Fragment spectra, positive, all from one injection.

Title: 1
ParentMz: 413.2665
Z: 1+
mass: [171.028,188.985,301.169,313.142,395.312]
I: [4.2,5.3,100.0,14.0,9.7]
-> Composition C24H38NaO4+; not identified further. Another ion of the same compound would help confirm this. Retention 1922 s.

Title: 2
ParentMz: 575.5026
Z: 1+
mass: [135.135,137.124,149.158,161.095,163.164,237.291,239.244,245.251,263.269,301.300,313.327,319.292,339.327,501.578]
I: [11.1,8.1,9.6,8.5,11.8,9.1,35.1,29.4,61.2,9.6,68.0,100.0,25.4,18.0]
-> Composition C37H67O4+; not identified further. This scan alone may not settle the call. Some main peaks are unassigned, so the spectrum may be mixed. Retention 1673 s.

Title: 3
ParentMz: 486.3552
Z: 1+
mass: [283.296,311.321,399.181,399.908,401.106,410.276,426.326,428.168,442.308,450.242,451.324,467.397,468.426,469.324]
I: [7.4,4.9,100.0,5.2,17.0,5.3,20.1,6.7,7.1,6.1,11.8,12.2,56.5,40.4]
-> Ion formula probably C30H48NO4+. This scan alone may not settle the call. Retention 1802 s.

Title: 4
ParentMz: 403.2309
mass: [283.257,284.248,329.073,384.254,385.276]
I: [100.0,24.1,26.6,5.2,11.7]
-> Ion formula probably C20H35O8+. This scan alone may not settle the call. Some main peaks are unassigned, so the spectrum may be mixed. Retention 1946 s.

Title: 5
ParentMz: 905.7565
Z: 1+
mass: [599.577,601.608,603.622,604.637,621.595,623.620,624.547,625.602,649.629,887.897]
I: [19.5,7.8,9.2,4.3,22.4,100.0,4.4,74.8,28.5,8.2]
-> Ion formula probably C59H101O6+. This scan alone may not settle the call. Retention 1671 s.

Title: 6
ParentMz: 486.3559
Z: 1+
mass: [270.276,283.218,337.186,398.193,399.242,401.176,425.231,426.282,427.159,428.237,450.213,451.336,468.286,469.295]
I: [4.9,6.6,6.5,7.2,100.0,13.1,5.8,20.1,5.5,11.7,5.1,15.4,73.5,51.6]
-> Ion formula probably C30H48NO4+. This scan alone may not settle the call. Retention 2034 s.

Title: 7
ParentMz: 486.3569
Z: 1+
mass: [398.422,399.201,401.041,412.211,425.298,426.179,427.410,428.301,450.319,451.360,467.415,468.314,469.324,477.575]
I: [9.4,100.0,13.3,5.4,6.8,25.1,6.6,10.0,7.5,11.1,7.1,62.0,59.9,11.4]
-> Ion formula probably C30H48NO4+. This scan alone may not settle the call. Retention 1971 s.

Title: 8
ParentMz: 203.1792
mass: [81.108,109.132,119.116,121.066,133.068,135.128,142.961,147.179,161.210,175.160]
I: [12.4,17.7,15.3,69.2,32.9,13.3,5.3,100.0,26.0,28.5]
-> Ion formula probably C15H23+. This scan alone may not settle the call. Some main peaks are unassigned, so the spectrum may be mixed. Retention 1719 s.

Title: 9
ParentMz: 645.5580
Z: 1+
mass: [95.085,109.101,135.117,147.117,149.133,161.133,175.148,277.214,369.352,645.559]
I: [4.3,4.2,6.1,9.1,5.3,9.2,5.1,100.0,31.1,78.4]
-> A weak lead: CE 16:1, C43H74O2, [M+Na]+. Retention 1708 s.
Annotated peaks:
645.559 = C43H74NaO2+ precursor
369.352 = C27H45+
277.214 = C16H30NaO2+
175.148 = C13H19+
161.133 = C12H17+
149.133 = C11H17+
147.117 = C11H15+
135.117 = C10H15+
109.101 = C8H13+
95.085 = C7H11+

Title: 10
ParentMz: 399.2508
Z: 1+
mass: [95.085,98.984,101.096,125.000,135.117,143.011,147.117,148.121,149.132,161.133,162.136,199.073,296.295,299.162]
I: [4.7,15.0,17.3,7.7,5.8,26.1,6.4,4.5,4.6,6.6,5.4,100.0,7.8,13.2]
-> [M+H]+ of C18H39O7P, probably Tri(butoxyethyl)phosphate, CCCCOCCOP(=O)(OCCOCCCC)OCCOCCCC. Retention 1743 s.
Ranked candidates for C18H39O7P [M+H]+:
Tri(butoxyethyl)phosphate, CCCCOCCOP(=O)(OCCOCCCC)OCCOCCCC, p=87%
not listed, p=13%
Annotated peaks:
299.162 = C12H28O6P+ (*OP(=O)(OCCOCCCC)OCCOCCCC)
199.073 = C6H16O5P+
161.133 = C12H17+
149.132 = C11H17+
147.117 = C11H15+
143.011 = C2H8O5P+
135.117 = C10H15+
125.000 = C2H6O4P+
101.096 = C6H13O+ (*CCOCCCC)
98.984 = H4O4P+
95.085 = C7H11+

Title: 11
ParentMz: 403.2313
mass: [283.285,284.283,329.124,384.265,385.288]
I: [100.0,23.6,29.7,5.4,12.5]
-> Ion formula probably C20H35O8+. This scan alone may not settle the call. Some main peaks are unassigned, so the spectrum may be mixed. Retention 1995 s.

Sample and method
Species: Homo sapiens
Mass spectrometer: LTQ Velos ETD
Clinical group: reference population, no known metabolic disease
Method: LC-MS/MS lipidomics positive mode
Material: blood plasma
Dataset: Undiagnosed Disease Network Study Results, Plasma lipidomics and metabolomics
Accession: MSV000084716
